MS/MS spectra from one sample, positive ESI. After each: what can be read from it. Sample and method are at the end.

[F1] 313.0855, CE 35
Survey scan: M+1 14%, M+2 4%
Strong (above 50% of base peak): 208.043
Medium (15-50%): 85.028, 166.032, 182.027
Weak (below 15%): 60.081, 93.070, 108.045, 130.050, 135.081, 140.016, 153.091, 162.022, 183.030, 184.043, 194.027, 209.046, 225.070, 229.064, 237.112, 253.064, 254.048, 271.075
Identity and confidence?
[M+H]+ of C13H16N2O5S; best candidate, uncertain: Acetaminophen mercapturate, CC(=O)Nc1ccc(O)c(SCC(NC(C)=O)C(=O)O)c1. Confidence 0.60. Observed at 300 s.
Annotated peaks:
- 60.081 C3H10N+
- 85.028 C4H5O2+
- 93.070 C7H9+
- 130.050 C5H8NO3+
- 140.016 C6H6NOS+
- 153.091 C9H13O2+
- 162.022 C5H8NO3S+
- 166.032 C8H8NOS+
- 182.027 C8H8NO2S+
- 194.027 C9H8NO2S+
- 208.043 C10H10NO2S+
- 225.070 C10H13N2O2S+ (C3H4O3 lost)
- 237.112 C13H17O4+ (N2OS lost)
- 254.048 C11H12NO4S+ (C2H5NO lost)
- 271.075 C11H15N2O4S+ (C2H2O lost)
Structure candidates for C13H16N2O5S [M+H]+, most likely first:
- Acetaminophen mercapturate, CC(=O)Nc1ccc(O)c(SCC(NC(C)=O)C(=O)O)c1, p=60%
- something else, p=40%

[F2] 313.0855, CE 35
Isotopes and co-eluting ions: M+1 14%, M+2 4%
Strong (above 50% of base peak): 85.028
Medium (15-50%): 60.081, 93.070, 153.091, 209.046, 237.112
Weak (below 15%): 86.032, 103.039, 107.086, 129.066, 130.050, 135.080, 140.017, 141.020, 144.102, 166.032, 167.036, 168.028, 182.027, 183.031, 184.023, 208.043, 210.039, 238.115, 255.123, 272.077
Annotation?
[M+H]+ of C13H16N2O5S; best candidate, uncertain: Acetaminophen mercapturate, CC(=O)Nc1ccc(O)c(SCC(NC(C)=O)C(=O)O)c1. This scan alone may not settle the call. Confidence 0.65. Observed at 300 s.
Annotated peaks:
- 60.081 C3H10N+
- 85.028 C4H5O2+
- 93.070 C7H9+
- 107.086 C8H11+
- 129.066 C5H9N2O2+
- 130.050 C5H8NO3+
- 135.080 C9H11O+
- 144.102 C7H14NO2+
- 153.091 C9H13O2+
- 182.027 C8H8NO2S+
- 208.043 C10H10NO2S+
- 209.046 C13H7NO2+•
- 237.112 C13H17O4+ (N2OS lost)
Structure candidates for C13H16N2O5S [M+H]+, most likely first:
- Acetaminophen mercapturate, CC(=O)Nc1ccc(O)c(SCC(NC(C)=O)C(=O)O)c1, p=65%
- something else, p=35%

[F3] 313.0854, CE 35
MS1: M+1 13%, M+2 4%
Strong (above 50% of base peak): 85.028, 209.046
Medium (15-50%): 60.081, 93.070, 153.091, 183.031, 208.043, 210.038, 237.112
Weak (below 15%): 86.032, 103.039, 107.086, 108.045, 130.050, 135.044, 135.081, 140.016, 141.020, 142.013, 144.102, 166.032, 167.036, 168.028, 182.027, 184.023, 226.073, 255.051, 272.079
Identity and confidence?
[M+H]+ of C13H16N2O5S; best candidate, uncertain: Acetaminophen mercapturate, CC(=O)Nc1ccc(O)c(SCC(NC(C)=O)C(=O)O)c1. This scan alone may not settle the call. Confidence 0.65. Observed at 299 s.
Annotated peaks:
- 60.081 C3H10N+
- 85.028 C4H5O2+
- 93.070 C7H9+
- 107.086 C8H11+
- 130.050 C5H8NO3+
- 135.081 C9H11O+
- 140.016 C6H6NOS+
- 144.102 C7H14NO2+
- 153.091 C9H13O2+
- 166.032 C8H8NOS+
- 182.027 C8H8NO2S+
- 208.043 C10H10NO2S+
- 209.046 C13H7NO2+•
- 237.112 C13H17O4+ (N2OS lost)
Structure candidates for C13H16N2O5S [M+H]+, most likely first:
- Acetaminophen mercapturate, CC(=O)Nc1ccc(O)c(SCC(NC(C)=O)C(=O)O)c1, p=65%
- something else, p=35%

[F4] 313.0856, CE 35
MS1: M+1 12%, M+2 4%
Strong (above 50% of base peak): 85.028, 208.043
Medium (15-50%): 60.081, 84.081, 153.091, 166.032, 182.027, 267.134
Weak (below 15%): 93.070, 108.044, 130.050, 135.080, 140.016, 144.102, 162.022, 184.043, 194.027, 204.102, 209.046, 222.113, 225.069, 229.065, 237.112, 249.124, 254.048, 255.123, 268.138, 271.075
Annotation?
[M+H]+ of C13H16N2O5S; best candidate, uncertain: Acetaminophen mercapturate, CC(=O)Nc1ccc(O)c(SCC(NC(C)=O)C(=O)O)c1. This scan alone may not settle the call. Confidence 0.65. Observed at 301 s.
Annotated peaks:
- 60.081 C3H10N+
- 84.081 C5H10N+
- 85.028 C4H5O2+
- 93.070 C7H9+
- 130.050 C5H8NO3+
- 135.080 C9H11O+
- 140.016 C6H6NOS+
- 153.091 C9H13O2+
- 162.022 C5H8NO3S+
- 166.032 C8H8NOS+
- 182.027 C8H8NO2S+
- 184.043 C8H10NO2S+
- 194.027 C9H8NO2S+
- 204.102 C12H14NO2+
- 208.043 C10H10NO2S+
- 222.113 C12H16NO3+ (CHNO2S lost)
- 225.069 C10H13N2O2S+ (C3H4O3 lost)
- 237.112 C13H17O4+ (N2OS lost)
- 249.124 C13H17N2O3+ (O2S lost)
- 254.048 C11H12NO4S+ (C2H5NO lost)
- 271.075 C11H15N2O4S+ (C2H2O lost)
Structure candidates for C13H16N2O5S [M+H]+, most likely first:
- Acetaminophen mercapturate, CC(=O)Nc1ccc(O)c(SCC(NC(C)=O)C(=O)O)c1, p=65%
- something else, p=35%

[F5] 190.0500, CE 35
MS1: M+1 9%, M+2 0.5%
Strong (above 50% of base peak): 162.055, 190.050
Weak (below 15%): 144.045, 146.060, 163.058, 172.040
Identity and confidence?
[M+H]+ of C10H7NO3, probably Kynurenic acid, O=C(O)c1cc(=O)c2ccccc2[nH]1. Confidence 0.78. Observed at 299 s.
Annotated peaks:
- 144.045 C9H6NO+ (CH2O2 lost)
- 162.055 C9H8NO2+ (CO lost)
- 172.040 C10H6NO2+ (H2O lost)
- 190.050 C10H8NO3+ (precursor)
Structure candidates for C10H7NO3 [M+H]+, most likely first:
- Kynurenic acid, O=C(O)c1cc(=O)c2ccccc2[nH]1, p=78%
- 8-hydroxy-2-quinolinecarboxylic acid, O=C(O)c1ccc2cccc(O)c2n1, p=5%
- something else, p=17%

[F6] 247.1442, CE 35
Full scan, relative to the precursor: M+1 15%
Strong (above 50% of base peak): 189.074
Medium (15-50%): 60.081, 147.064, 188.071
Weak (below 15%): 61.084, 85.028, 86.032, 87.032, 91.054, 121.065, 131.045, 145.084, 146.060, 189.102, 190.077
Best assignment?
Composition C14H19N2O2+; not identified further. Some main peaks are unassigned, so the spectrum may be mixed. Observed at 300 s.

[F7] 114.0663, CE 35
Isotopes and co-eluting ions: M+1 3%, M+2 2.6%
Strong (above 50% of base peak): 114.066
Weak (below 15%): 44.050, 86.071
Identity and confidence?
[M+H]+ of C4H7N3O, probably Creatinine, CN1CC(=O)NC1=N. Confidence 0.85. Observed at 301 s.
Annotated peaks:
- 44.050 C2H6N+ (C2H2N2O lost)
- 86.071 C3H8N3+ (CO lost)
- 114.066 C4H8N3O+ (precursor)
Structure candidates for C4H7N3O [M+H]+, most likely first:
- Creatinine, CN1CC(=O)NC1=N, p=85%
- something else, p=15%

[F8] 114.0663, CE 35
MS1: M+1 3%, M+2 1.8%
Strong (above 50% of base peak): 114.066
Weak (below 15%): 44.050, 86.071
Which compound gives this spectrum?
[M+H]+ of C4H7N3O, probably Creatinine, CN1CC(=O)NC1=N. Confidence 0.85. Observed at 300 s.
Annotated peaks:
- 44.050 C2H6N+ (C2H2N2O lost)
- 86.071 C3H8N3+ (CO lost)
- 114.066 C4H8N3O+ (precursor)
Structure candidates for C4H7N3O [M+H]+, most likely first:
- Creatinine, CN1CC(=O)NC1=N, p=85%
- something else, p=15%

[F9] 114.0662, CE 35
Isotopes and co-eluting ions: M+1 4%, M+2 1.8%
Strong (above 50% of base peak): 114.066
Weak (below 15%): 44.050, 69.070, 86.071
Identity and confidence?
Likely formula C4H7N3O ([M+H]+, ion C4H8N3O+). Confidence 0.88. Observed at 298 s.
Annotated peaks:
- 44.050 C2H6N+ (C2H2N2O lost)
- 86.071 C3H8N3+ (CO lost)
- 114.066 C4H8N3O+ (precursor)
Structure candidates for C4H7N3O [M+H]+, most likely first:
- Creatinine, CN1CC(=O)NC1=N, p=36%
- something else, p=64%

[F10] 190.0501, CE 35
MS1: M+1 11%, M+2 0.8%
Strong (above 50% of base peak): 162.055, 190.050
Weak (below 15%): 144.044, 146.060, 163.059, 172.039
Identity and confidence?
[M+H]+ of C10H7NO3, probably Kynurenic acid, O=C(O)c1cc(=O)c2ccccc2[nH]1. Confidence 0.78. Observed at 300 s.
Annotated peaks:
- 144.044 C9H6NO+ (CH2O2 lost)
- 146.060 C9H8NO+ (CO2 lost)
- 162.055 C9H8NO2+ (CO lost)
- 172.039 C10H6NO2+ (H2O lost)
- 190.050 C10H8NO3+ (precursor)
Structure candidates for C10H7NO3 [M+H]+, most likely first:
- Kynurenic acid, O=C(O)c1cc(=O)c2ccccc2[nH]1, p=78%
- 8-hydroxy-2-quinolinecarboxylic acid, O=C(O)c1ccc2cccc(O)c2n1, p=5%
- something else, p=17%

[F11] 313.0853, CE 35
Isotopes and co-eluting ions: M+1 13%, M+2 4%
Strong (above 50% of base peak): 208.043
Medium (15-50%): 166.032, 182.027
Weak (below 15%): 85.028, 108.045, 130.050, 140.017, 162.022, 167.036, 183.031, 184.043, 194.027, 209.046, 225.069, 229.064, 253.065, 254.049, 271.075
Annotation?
[M+H]+ of C13H16N2O5S, probably Acetaminophen mercapturate, CC(=O)Nc1ccc(O)c(SCC(NC(C)=O)C(=O)O)c1. Confidence 0.75. Observed at 298 s.
Annotated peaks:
- 130.050 C5H8NO3+
- 140.017 C6H6NOS+
- 162.022 C5H8NO3S+
- 166.032 C8H8NOS+
- 182.027 C8H8NO2S+
- 184.043 C8H10NO2S+
- 194.027 C9H8NO2S+
- 208.043 C10H10NO2S+
- 225.069 C10H13N2O2S+ (C3H4O3 lost)
- 254.049 C11H12NO4S+ (C2H5NO lost)
- 271.075 C11H15N2O4S+ (C2H2O lost)
Structure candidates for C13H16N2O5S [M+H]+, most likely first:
- Acetaminophen mercapturate, CC(=O)Nc1ccc(O)c(SCC(NC(C)=O)C(=O)O)c1, p=75%
- something else, p=25%

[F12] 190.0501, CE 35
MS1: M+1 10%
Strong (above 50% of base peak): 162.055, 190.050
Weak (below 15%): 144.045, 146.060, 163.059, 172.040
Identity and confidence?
[M+H]+ of C10H7NO3, probably Kynurenic acid, O=C(O)c1cc(=O)c2ccccc2[nH]1. Class: Quinolines and derivatives. Confidence 0.78. Observed at 301 s.
Annotated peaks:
- 144.045 C9H6NO+ (CH2O2 lost)
- 146.060 C9H8NO+ (CO2 lost)
- 162.055 C9H8NO2+ (CO lost)
- 172.040 C10H6NO2+ (H2O lost)
- 190.050 C10H8NO3+ (precursor)
Structure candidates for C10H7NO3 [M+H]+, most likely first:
- Kynurenic acid, O=C(O)c1cc(=O)c2ccccc2[nH]1, p=78%
- 8-hydroxy-2-quinolinecarboxylic acid, O=C(O)c1ccc2cccc(O)c2n1, p=5%
- something else, p=17%

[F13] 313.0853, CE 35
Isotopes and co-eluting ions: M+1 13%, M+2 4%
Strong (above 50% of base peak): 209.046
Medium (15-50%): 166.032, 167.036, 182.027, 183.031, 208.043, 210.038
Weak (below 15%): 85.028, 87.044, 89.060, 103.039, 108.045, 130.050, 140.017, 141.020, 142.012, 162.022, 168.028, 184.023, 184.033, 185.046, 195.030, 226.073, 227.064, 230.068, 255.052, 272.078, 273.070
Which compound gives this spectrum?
[M+H]+ of C13H16N2O5S, probably Acetaminophen mercapturate, CC(=O)Nc1ccc(O)c(SCC(NC(C)=O)C(=O)O)c1. Class: Carboxylic acids and derivatives. Confidence 0.71. Observed at 297 s.
Annotated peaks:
- 85.028 C4H5O2+
- 89.060 C4H9O2+
- 103.039 C4H7O3+
- 108.045 C6H6NO+
- 130.050 C5H8NO3+
- 140.017 C6H6NOS+
- 162.022 C5H8NO3S+
- 166.032 C8H8NOS+
- 182.027 C8H8NO2S+
- 208.043 C10H10NO2S+
- 209.046 C13H7NO2+•
Structure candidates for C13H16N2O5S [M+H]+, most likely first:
- Acetaminophen mercapturate, CC(=O)Nc1ccc(O)c(SCC(NC(C)=O)C(=O)O)c1, p=71%
- something else, p=29%

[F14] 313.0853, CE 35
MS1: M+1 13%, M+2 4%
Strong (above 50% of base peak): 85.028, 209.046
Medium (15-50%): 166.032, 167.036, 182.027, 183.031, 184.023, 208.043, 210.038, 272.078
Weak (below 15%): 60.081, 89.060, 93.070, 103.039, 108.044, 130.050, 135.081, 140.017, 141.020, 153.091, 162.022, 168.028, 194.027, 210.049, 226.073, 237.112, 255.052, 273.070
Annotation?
[M+H]+ of C13H16N2O5S, probably Acetaminophen mercapturate, CC(=O)Nc1ccc(O)c(SCC(NC(C)=O)C(=O)O)c1. Confidence 0.71. Observed at 298 s.
Annotated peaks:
- 60.081 C3H10N+
- 85.028 C4H5O2+
- 89.060 C4H9O2+
- 93.070 C7H9+
- 103.039 C4H7O3+
- 108.044 C6H6NO+
- 130.050 C5H8NO3+
- 135.081 C9H11O+
- 140.017 C6H6NOS+
- 153.091 C9H13O2+
- 162.022 C5H8NO3S+
- 166.032 C8H8NOS+
- 182.027 C8H8NO2S+
- 194.027 C9H8NO2S+
- 208.043 C10H10NO2S+
- 209.046 C13H7NO2+•
- 237.112 C13H17O4+ (N2OS lost)
Structure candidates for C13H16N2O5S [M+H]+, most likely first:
- Acetaminophen mercapturate, CC(=O)Nc1ccc(O)c(SCC(NC(C)=O)C(=O)O)c1, p=71%
- something else, p=29%

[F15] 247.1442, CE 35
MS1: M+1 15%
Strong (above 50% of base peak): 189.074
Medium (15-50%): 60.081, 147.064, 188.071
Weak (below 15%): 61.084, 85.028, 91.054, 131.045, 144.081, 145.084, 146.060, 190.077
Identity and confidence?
Composition C14H19N2O2+; not identified further. Some main peaks are unassigned, so the spectrum may be mixed. Observed at 299 s.

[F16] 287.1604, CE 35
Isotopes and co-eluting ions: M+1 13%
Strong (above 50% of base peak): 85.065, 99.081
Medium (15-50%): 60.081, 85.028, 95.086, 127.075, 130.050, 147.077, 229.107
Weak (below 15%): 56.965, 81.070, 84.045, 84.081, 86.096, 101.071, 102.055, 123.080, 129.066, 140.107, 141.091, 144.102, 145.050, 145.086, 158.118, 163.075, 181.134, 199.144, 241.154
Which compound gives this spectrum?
Tentative composition C13H23N2O5+. Confidence 0.83. Observed at 299 s.
Annotated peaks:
- 60.081 C3H10N+
- 81.070 C6H9+
- 84.045 C4H6NO+
- 85.028 C4H5O2+
- 85.065 C5H9O+
- 86.096 C5H12N+
- 95.086 C7H11+
- 99.081 C6H11O+
- 101.071 C4H9N2O+
- 102.055 C4H8NO2+
- 123.080 C8H11O+
- 127.075 C7H11O2+
- 129.066 C5H9N2O2+
- 130.050 C5H8NO3+
- 140.107 C8H14NO+
- 141.091 C8H13O2+
- 144.102 C7H14NO2+
- 145.050 C6H9O4+
- 145.086 C7H13O3+
- 147.077 C5H11N2O3+
- 158.118 C8H16NO2+
- 163.075 C10H11O2+
- 199.144 C10H19N2O2+ (C3H4O3 lost)
- 229.107 C11H17O5+ (C2H6N2 lost)
- 241.154 C12H21N2O3+ (CH2O2 lost)

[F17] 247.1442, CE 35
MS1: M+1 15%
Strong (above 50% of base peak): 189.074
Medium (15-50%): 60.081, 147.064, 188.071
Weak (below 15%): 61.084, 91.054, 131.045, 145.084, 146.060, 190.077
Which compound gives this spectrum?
Composition C14H19N2O2+; not identified further. Some main peaks are unassigned, so the spectrum may be mixed. Observed at 298 s.

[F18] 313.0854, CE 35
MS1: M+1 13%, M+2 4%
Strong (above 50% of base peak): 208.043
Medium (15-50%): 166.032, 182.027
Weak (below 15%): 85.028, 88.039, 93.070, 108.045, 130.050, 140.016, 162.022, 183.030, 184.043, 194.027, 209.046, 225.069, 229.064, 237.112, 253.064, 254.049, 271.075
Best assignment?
[M+H]+ of C13H16N2O5S, probably Acetaminophen mercapturate, CC(=O)Nc1ccc(O)c(SCC(NC(C)=O)C(=O)O)c1. Confidence 0.74. Observed at 299 s.
Annotated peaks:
- 85.028 C4H5O2+
- 108.045 C6H6NO+
- 130.050 C5H8NO3+
- 140.016 C6H6NOS+
- 162.022 C5H8NO3S+
- 166.032 C8H8NOS+
- 182.027 C8H8NO2S+
- 194.027 C9H8NO2S+
- 208.043 C10H10NO2S+
- 225.069 C10H13N2O2S+ (C3H4O3 lost)
- 254.049 C11H12NO4S+ (C2H5NO lost)
- 271.075 C11H15N2O4S+ (C2H2O lost)
Structure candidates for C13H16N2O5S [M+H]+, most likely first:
- Acetaminophen mercapturate, CC(=O)Nc1ccc(O)c(SCC(NC(C)=O)C(=O)O)c1, p=74%
- something else, p=26%

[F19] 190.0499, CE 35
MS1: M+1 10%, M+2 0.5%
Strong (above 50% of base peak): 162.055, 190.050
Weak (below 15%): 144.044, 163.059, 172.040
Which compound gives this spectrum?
[M+H]+ of C10H7NO3, probably Kynurenic acid, O=C(O)c1cc(=O)c2ccccc2[nH]1. Confidence 0.78. Observed at 298 s.
Annotated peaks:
- 144.044 C9H6NO+ (CH2O2 lost)
- 162.055 C9H8NO2+ (CO lost)
- 172.040 C10H6NO2+ (H2O lost)
- 190.050 C10H8NO3+ (precursor)
Structure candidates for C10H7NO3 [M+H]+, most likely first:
- Kynurenic acid, O=C(O)c1cc(=O)c2ccccc2[nH]1, p=78%
- 8-hydroxy-2-quinolinecarboxylic acid, O=C(O)c1ccc2cccc(O)c2n1, p=5%
- something else, p=17%

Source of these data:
Mass spectrometer: Thermo Orbitrap Exploris 480
Preparation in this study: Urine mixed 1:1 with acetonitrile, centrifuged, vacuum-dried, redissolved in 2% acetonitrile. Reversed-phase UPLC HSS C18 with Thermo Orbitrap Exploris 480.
Sample metadata: run type: pooled QC; chromatography: Reversed phase; ACQUITY UPLC HSS C18 (100 x 2.1mm,1.8um); material: Urine
Study: Urine Metabolite Profiling in Indian Male Population at High Altitude using Liquid Chromatography – Mass Spectrometry: A Longitudinal Pilot Study
